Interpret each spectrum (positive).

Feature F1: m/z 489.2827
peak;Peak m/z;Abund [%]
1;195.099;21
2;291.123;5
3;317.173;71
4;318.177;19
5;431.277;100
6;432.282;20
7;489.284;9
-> Tentative composition C26H42NaO7+. (p = 0.55). Elutes at 206 s.
Peaks: 489.284 C26H42NaO7+ precursor; 431.277 C26H39O5+ (loss of H3NaO2); 291.123 C16H19O5+; 195.099 C9H16NaO3+

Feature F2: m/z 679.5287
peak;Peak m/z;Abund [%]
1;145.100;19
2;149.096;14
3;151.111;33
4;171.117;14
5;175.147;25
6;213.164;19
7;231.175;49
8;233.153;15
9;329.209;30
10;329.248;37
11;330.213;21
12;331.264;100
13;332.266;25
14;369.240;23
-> Tentative composition C44H71O5+. This ion alone may not settle the call. Elutes at 206 s.

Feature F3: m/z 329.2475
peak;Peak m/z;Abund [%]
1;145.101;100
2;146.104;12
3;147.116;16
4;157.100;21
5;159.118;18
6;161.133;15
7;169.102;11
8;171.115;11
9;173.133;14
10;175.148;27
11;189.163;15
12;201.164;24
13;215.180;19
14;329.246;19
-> Likely the lipid FA 22:6 (C22H32O2, [M+H]+). (p = 0.77). Elutes at 211 s.
Peaks: 329.246 C22H33O2+ precursor; 215.180 C16H23+; 201.164 C15H21+; 189.163 C14H21+; 175.148 C13H19+; 173.133 C13H17+; 169.102 C13H13+; 161.133 C12H17+

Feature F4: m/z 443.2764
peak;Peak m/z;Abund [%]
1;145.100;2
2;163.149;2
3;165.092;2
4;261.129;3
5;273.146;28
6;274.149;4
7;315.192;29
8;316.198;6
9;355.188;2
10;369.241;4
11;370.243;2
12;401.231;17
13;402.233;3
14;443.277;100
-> Tentative composition C25H40NaO5+. This ion alone may not settle the call. (p = 0.76). Elutes at 226 s.
Peaks: 443.277 C25H40NaO5+ precursor; 369.241 C24H33O3+ (loss of CH7NaO2); 355.188 C20H28NaO4+ (loss of C5H12O); 315.192 C18H28NaO3+; 273.146 C15H22NaO3+; 165.092 C10H13O2+; 163.149 C12H19+

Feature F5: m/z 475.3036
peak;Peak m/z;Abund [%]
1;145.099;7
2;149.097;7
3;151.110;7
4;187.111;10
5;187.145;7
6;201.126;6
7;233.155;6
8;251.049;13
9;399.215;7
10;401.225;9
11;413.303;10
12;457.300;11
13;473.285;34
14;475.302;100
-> Tentative composition C26H44NaO6+. Elutes at 226 s.

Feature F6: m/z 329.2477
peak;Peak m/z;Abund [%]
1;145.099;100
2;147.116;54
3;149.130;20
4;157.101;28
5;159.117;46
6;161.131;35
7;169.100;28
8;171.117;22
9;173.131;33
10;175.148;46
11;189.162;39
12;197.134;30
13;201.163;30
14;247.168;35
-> Composition C22H33O2+; not identified further. (p = 1.00). Elutes at 238 s.
Peaks: 247.168 C16H23O2+ (loss of C6H10); 201.163 C15H21+; 175.148 C13H19+; 173.131 C13H17+; 171.117 C13H15+; 169.100 C13H13+; 161.131 C12H17+; 159.117 C12H15+; 157.101 C12H13+

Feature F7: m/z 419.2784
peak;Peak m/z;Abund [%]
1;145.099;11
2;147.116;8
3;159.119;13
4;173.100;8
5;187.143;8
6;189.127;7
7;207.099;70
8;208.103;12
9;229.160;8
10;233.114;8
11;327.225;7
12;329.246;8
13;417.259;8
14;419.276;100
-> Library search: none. No formula scored well. Elutes at 244 s.

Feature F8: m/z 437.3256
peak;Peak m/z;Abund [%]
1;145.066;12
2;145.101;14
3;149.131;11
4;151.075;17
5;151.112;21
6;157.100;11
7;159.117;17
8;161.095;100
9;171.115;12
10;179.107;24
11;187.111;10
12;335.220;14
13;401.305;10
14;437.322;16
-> Tentative composition C26H45O5+. (p = 0.53). Elutes at 254 s.
Peaks: 437.322 C26H45O5+ precursor; 401.305 C26H41O3+ (loss of 2 H2O); 335.220 C20H31O4+; 187.111 C13H15O+; 179.107 C11H15O2+; 161.095 C11H13O+; 159.117 C12H15+; 151.112 C10H15O+; 151.075 C9H11O2+

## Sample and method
Acquired on: maXis
Study design: Synthetic mixtures of acyl esters were made by esterification with fatty acids of different chain lengths and analysed by LC-MS/MS to create reference MS/MS spectra. These spectra support reverse metabolomics searches of public data. No biological comparison is designed.
Run type: standard
Method: LC-MS/MS, maXis Q-ToF, positive mode
Material: synthetic acyl ester mixture with fatty acid C22:4
Study: Synthetic mixtures of acyl esters
Accession: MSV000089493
